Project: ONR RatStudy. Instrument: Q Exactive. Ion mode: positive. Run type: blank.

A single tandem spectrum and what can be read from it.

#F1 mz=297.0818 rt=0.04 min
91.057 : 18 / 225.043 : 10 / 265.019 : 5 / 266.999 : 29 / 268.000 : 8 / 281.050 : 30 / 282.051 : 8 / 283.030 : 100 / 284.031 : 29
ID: Likely metal adduct ion. A better scan would help confirm this.
